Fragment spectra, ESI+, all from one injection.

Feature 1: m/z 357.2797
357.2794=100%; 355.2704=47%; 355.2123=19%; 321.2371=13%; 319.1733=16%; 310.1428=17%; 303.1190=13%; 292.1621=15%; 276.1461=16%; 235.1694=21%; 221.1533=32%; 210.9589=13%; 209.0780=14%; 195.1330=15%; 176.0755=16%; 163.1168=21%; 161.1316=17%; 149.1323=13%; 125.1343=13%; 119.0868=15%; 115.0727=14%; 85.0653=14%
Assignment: Best ion formula, uncertain: C24H37O2+. A better scan would help confirm this. Some main peaks are unassigned, so the spectrum may be mixed. tR 5.8 min.

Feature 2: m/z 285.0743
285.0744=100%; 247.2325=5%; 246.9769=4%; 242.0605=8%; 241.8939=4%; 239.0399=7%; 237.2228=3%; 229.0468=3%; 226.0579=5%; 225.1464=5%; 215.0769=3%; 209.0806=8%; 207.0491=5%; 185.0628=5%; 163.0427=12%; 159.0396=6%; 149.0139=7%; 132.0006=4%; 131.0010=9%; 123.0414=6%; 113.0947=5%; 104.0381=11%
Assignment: Best ion formula, uncertain: C16H13O5+. A better scan would help confirm this. tR 5.8 min.

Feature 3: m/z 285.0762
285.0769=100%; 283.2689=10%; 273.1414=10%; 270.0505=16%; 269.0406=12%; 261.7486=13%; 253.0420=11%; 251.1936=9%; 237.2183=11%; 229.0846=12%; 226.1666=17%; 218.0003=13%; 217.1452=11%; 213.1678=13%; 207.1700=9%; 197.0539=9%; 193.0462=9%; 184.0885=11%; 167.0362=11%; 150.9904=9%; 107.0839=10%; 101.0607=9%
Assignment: Best ion formula, uncertain: C16H13O5+. A better scan would help confirm this. tR 5.8 min.

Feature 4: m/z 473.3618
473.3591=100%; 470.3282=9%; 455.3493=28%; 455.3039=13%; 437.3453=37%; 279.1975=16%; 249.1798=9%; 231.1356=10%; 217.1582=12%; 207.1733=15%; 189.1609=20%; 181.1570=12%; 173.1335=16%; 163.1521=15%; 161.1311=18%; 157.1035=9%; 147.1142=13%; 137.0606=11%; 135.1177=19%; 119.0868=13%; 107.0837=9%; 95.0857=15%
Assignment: Ion formula C30H49O4+; adduct and structure open. tR 5.8 min.

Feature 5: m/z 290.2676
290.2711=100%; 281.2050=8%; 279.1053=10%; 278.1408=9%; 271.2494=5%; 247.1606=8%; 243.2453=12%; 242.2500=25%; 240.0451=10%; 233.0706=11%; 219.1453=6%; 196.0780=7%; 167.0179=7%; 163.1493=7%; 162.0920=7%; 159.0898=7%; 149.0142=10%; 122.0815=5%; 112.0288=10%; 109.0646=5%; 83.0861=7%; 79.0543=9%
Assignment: By mass alone: 122.0815 C4H12NO3+, 83.0861 C6H11+, 79.0543 C6H7+. No formula scored well. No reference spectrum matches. tR 5.8 min.

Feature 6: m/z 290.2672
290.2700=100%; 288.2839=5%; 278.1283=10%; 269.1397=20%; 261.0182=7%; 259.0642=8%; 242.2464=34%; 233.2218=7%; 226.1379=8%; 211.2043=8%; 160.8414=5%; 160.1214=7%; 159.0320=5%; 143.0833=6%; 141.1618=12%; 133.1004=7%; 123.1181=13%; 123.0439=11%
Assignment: Best ion formula, uncertain: C16H36NO3+. A better scan would help confirm this. tR 5.8 min.

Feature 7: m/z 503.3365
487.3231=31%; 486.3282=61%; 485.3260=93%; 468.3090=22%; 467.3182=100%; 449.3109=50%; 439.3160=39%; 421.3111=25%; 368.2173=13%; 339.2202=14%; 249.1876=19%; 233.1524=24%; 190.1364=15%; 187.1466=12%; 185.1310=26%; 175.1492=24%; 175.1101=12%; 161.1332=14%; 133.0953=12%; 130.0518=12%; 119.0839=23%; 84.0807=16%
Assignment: Losses from the precursor: H2O to 485.3260. By mass alone: 84.0807 C5H10N+. Possible markers: 84.0807 (lysine or pipecolate immonium). No formula scored well. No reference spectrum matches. tR 5.8 min.

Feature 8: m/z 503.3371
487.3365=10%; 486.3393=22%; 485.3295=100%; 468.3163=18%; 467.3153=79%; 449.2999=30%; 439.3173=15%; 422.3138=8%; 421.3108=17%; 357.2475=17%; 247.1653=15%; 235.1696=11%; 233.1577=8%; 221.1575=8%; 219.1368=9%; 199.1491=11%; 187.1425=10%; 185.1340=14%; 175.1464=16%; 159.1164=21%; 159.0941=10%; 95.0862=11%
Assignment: Ion formula C30H47O6+; adduct and structure open. A better scan would help confirm this. tR 5.9 min.

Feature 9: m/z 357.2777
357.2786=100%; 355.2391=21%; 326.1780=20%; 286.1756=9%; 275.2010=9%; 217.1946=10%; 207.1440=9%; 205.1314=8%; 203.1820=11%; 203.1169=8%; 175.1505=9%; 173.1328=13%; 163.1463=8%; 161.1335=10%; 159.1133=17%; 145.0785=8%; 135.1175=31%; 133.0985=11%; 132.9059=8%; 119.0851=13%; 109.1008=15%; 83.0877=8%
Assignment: Best ion formula, uncertain: C24H37O2+. tR 5.9 min.

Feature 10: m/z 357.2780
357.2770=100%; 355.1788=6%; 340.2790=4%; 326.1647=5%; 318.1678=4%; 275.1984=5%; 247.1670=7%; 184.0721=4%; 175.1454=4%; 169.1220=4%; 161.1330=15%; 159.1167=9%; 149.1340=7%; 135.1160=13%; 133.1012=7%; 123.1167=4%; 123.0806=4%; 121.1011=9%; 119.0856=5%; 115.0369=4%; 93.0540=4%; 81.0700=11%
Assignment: Best ion formula, uncertain: C24H37O2+. tR 5.9 min.

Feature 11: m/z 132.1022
132.1019=100% C6H14NO2+ precursor; 122.0136=5%; 121.0360=7%; 113.9662=7%; 86.0972=37% C5H12N+ loss of CH2O2; 84.9593=4%
Assignment: Best ion formula, uncertain: C6H14NO2+. Confidence 0.54. tR 5.9 min.
Candidates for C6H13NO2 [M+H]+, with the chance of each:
- Leucine, CC(C)CC(N)C(=O)O 24%
- not listed 76%

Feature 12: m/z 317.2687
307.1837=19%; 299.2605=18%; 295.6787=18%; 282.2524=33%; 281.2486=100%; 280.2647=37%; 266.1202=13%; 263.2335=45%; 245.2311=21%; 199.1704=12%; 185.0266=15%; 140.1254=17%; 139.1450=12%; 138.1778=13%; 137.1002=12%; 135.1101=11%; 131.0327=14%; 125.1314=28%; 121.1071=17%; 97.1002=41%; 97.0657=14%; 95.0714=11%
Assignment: Best ion formula, uncertain: C18H37O4+. tR 6.0 min.

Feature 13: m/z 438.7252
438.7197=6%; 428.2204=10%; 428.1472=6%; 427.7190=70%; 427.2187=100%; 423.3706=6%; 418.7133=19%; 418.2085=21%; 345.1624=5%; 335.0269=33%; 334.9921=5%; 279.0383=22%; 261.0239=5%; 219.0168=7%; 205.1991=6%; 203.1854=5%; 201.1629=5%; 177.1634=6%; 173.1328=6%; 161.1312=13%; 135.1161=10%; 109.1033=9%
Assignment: By mass alone: 173.1328 C13H17+, 161.1312 C12H17+, 135.1161 C10H15+. No formula scored well. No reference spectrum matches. tR 6.0 min.

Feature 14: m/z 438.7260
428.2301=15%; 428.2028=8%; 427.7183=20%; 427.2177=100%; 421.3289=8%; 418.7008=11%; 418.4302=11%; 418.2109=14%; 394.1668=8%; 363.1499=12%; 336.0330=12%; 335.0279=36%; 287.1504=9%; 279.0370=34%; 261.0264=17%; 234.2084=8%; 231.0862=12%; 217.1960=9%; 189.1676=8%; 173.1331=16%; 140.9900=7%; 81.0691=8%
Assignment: By mass alone: 173.1331 C13H17+, 81.0691 C6H9+. No formula scored well. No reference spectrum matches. tR 6.0 min.

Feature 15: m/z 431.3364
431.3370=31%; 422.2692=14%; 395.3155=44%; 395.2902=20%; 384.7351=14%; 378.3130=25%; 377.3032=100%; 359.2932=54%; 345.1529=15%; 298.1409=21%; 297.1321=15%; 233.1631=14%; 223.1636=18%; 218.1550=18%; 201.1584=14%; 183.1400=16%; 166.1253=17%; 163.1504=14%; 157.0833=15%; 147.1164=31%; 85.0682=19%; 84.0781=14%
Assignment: Best ion formula, uncertain: C24H47O6+. Some main peaks are unassigned, so the spectrum may be mixed. tR 6.1 min.

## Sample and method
Source: Mus musculus
MS platform: maXis
Preparation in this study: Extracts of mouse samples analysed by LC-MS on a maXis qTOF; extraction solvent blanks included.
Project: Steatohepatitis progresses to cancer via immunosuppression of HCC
